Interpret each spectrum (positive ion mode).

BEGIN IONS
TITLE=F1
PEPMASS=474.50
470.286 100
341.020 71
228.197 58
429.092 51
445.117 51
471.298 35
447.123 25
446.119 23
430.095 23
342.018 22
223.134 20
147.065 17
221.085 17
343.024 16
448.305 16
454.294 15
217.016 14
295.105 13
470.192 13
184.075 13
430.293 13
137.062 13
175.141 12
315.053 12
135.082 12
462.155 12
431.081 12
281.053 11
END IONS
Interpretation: Reads as siloxane background ion. Estimated probability 0.95. Retention time: 809 s.

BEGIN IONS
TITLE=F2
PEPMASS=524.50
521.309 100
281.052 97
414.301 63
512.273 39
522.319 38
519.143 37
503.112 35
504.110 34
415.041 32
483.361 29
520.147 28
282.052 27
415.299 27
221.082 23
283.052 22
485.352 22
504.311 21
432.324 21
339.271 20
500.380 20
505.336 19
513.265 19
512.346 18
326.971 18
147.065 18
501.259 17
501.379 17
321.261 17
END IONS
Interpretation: Reads as siloxane background ion. A better scan would help confirm this. Estimated probability 0.93. Retention time: 809 s.

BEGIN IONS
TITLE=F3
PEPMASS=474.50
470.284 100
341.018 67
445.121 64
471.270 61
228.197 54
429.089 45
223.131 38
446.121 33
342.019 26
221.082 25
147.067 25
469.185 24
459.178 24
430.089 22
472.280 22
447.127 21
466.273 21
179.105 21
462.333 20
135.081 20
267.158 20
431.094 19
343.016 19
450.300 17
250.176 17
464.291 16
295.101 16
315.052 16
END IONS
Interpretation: Reads as siloxane background ion. A better scan would help confirm this. Estimated probability 0.93. Retention time: 810 s.

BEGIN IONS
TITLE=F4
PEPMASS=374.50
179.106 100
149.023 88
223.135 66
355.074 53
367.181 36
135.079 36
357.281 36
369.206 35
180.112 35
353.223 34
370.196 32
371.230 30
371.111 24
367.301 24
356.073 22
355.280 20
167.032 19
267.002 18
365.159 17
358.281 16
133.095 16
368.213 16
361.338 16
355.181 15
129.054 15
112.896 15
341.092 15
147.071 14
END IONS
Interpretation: Reads as siloxane background ion. A better scan would help confirm this. Estimated probability 0.93. Retention time: 808 s.

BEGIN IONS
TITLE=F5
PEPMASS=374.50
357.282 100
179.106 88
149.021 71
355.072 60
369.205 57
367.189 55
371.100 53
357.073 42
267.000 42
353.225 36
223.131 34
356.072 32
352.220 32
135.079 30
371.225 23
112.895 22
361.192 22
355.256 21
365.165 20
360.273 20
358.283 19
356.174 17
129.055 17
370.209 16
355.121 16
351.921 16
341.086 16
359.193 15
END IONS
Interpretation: Reads as siloxane background ion. A better scan would help confirm this. Estimated probability 0.93. Retention time: 810 s.

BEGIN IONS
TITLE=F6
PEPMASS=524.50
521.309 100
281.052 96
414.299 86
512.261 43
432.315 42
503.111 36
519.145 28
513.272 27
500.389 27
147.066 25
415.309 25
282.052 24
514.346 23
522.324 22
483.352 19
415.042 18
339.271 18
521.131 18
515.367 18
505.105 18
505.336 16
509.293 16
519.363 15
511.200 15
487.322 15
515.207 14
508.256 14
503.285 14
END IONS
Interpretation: Reads as siloxane background ion. A better scan would help confirm this. Estimated probability 0.93. Retention time: 810 s.

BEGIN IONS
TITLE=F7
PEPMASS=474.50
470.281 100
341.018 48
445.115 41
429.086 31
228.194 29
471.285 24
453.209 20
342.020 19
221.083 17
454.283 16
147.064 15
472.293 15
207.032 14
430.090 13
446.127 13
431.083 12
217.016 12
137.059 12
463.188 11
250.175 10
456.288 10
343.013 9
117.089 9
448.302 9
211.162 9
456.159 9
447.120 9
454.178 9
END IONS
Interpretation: Reads as siloxane background ion. A better scan would help confirm this. Estimated probability 0.93. Retention time: 808 s.

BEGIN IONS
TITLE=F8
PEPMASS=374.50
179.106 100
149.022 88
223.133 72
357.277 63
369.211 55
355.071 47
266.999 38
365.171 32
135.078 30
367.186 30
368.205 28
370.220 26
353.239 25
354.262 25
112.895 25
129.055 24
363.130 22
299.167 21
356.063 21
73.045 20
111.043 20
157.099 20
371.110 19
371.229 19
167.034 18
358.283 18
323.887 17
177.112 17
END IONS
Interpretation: Reads as siloxane background ion. A better scan would help confirm this. Estimated probability 0.93. Retention time: 809 s.

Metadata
Sample origin: Homo sapiens
Mass spectrometer: TripleTOF 5600+
Method: SWATH positive mode
Clinical group: NASH with hepatocellular carcinoma
Material: serum
Project: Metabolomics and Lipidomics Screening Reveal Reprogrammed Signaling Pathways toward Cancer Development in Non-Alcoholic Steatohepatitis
